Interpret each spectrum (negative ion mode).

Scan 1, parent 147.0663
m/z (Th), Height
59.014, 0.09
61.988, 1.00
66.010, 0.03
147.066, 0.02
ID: Composition C6H11O4-; not identified further. Much of the strong signal is not assigned to this ion.

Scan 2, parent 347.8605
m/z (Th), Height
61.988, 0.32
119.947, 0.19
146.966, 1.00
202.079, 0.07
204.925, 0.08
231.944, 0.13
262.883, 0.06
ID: Reads as inorganic or metal-containing ion. Estimated probability 0.80.

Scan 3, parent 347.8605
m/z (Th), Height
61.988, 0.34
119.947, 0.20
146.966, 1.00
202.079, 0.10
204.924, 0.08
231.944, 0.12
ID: Reads as inorganic or metal-containing ion. Estimated probability 0.80.

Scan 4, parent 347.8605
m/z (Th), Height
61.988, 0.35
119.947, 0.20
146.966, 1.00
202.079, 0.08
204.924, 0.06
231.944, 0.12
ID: Reads as inorganic or metal-containing ion. Estimated probability 0.80.

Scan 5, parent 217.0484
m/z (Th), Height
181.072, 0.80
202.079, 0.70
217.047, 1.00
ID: Likely Mannitol, OCC(O)C(O)C(O)C(O)CO or a close isomer (C6H14O6, [M+Cl]-). Class: Organooxygen compounds. Estimated probability 0.73.
Structure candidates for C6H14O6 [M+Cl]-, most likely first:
  Mannitol, OCC(O)C(O)C(O)C(O)CO, p=0.73
  2-(hydroxymethyl)pentane-1,2,3,4,5-pentol, OCC(O)C(O)C(O)(CO)CO, p=0.06
  3-(hydroxymethyl)pentane-1,2,3,4,5-pentol, OCC(O)C(O)(CO)C(O)CO, p=0.05
  1-(2,3-dihydroxypropoxy)propane-1,2,3-triol, OCC(O)COC(O)C(O)CO, p=0.03
  none of these, p=0.13

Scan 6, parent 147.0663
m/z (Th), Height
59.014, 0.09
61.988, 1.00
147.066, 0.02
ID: Composition C6H11O4-; not identified further. Much of the strong signal is not assigned to this ion.

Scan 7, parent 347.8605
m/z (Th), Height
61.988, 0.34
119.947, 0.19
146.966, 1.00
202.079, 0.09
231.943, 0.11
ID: Reads as inorganic or metal-containing ion. Estimated probability 0.80.

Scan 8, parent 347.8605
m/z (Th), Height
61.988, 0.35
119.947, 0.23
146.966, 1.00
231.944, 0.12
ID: Reads as inorganic or metal-containing ion. Estimated probability 0.80.

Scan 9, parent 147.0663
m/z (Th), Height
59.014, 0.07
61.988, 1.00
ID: Composition C6H11O4-; not identified further. Much of the strong signal is not assigned to this ion.

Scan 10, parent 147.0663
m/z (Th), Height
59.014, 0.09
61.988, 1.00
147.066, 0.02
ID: Composition C6H11O4-; not identified further. Much of the strong signal is not assigned to this ion.

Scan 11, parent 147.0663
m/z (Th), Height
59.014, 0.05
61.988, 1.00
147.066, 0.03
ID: Composition C6H11O4-; not identified further. Much of the strong signal is not assigned to this ion.

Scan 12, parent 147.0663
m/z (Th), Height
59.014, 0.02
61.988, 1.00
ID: Composition C6H11O4-; not identified further. Much of the strong signal is not assigned to this ion.

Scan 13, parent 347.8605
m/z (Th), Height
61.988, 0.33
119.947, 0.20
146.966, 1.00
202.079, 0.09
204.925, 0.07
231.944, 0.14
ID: Reads as inorganic or metal-containing ion. Estimated probability 0.80.

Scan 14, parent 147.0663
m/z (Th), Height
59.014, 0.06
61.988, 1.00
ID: Composition C6H11O4-; not identified further. Much of the strong signal is not assigned to this ion.

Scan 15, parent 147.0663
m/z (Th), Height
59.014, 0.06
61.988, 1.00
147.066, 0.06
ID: Composition C6H11O4-; not identified further. Much of the strong signal is not assigned to this ion.

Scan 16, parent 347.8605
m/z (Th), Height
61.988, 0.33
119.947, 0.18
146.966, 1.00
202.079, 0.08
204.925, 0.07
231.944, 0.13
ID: Reads as inorganic or metal-containing ion. Estimated probability 0.80.

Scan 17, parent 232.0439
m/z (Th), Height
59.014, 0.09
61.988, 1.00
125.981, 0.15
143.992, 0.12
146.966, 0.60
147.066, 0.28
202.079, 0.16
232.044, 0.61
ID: Fragments with one fitting formula: 59.014 C2H3O2-.

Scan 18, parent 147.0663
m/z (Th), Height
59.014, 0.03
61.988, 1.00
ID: Composition C6H11O4-; not identified further. Much of the strong signal is not assigned to this ion.

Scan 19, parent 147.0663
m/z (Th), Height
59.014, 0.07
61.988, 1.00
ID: Composition C6H11O4-; not identified further. Much of the strong signal is not assigned to this ion.

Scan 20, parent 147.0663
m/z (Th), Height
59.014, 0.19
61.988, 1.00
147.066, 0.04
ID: Composition C6H11O4-; not identified further. Much of the strong signal is not assigned to this ion.

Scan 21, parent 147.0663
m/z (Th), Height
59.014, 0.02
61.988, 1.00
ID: Composition C6H11O4-; not identified further. Much of the strong signal is not assigned to this ion.

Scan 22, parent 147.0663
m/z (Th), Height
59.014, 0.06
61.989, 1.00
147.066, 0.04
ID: Composition C6H11O4-; not identified further. Much of the strong signal is not assigned to this ion.
